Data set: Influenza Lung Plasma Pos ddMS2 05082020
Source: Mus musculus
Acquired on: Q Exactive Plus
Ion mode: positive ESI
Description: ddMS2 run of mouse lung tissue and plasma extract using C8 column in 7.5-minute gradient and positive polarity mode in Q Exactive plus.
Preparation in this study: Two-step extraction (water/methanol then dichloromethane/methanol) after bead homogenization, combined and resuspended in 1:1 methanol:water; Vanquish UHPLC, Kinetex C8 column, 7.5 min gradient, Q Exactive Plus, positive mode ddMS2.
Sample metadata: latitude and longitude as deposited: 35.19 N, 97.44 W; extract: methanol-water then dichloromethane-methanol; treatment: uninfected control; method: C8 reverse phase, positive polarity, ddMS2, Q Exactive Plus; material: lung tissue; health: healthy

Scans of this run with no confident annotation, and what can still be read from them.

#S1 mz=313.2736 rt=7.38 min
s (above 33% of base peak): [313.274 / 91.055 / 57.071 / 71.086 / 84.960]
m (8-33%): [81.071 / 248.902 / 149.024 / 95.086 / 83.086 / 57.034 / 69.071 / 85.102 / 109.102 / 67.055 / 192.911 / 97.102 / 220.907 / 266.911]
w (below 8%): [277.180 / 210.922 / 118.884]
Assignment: Formula candidates: C19H37O3+ 0.81. If C19H37O3+: assigned ions: 109.102 C8H13+, 97.102 C7H13+, 95.086 C7H11+, 91.055 C7H7+, 85.102 C6H13+, 83.086 C6H11+, 81.071 C6H9+, 71.086 C5H11+, 69.071 C5H9+, 67.055 C5H7+, 57.071 C4H9+, 57.034 C3H5O+. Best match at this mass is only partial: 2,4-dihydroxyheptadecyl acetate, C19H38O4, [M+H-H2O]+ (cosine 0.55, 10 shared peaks).

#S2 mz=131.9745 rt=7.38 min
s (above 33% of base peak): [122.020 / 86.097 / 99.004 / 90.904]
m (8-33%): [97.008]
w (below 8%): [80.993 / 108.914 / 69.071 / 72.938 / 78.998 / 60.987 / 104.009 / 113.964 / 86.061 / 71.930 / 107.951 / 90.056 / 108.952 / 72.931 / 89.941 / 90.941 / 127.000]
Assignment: No formula scored well. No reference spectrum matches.

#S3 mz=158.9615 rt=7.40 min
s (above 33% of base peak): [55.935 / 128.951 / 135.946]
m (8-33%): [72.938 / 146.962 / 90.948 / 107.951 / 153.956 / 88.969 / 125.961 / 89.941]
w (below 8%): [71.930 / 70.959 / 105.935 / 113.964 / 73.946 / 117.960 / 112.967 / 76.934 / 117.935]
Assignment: Likely inorganic or metal-containing ion. Estimated probability 0.80.

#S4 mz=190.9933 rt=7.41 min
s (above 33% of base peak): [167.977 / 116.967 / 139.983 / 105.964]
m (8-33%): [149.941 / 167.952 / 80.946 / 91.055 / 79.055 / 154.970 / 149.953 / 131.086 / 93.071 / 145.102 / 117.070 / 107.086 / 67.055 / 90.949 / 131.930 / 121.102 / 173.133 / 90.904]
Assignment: Likely inorganic or metal-containing ion. A better scan would help confirm this. Estimated probability 0.78.

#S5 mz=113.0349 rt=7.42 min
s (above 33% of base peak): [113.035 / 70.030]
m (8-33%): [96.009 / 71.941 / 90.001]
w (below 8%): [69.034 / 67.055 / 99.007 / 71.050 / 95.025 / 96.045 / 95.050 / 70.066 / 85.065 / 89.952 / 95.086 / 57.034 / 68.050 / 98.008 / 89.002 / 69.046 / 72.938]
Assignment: Likely Uracil, O=c1cc[nH]c(=O)[nH]1 (C4H4N2O2, [M+H]+). Estimated probability 0.73.
Peak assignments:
- 113.035 = precursor
- 96.009 = C4H2NO2+ loss of NH3
- 95.025 = C4H3N2O+ loss of H2O
- 70.030 = C3H4NO+ loss of HNCO
- 57.034 = C3H5O+ loss of CN2O
Structure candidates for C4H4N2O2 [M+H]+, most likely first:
- Uracil, O=c1cc[nH]c(=O)[nH]1 (0.73)
- none of these (0.27)

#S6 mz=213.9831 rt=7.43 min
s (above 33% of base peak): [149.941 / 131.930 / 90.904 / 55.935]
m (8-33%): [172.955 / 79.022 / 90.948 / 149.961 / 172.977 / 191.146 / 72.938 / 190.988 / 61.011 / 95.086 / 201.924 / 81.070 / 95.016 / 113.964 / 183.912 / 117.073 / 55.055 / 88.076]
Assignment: Likely inorganic or metal-containing ion. Estimated probability 0.80.

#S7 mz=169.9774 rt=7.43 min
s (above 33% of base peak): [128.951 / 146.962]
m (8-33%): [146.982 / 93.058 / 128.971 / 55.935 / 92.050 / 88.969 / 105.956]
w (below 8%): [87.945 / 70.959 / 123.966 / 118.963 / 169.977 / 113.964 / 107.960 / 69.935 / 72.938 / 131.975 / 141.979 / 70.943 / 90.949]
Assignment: Likely inorganic or metal-containing ion. Estimated probability 0.80.

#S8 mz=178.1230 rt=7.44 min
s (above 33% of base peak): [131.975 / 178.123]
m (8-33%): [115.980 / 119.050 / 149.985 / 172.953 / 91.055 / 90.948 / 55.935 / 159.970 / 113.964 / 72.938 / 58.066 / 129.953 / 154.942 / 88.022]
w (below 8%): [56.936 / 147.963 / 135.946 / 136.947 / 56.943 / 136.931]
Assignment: Likely inorganic or metal-containing ion. Estimated probability 0.80.
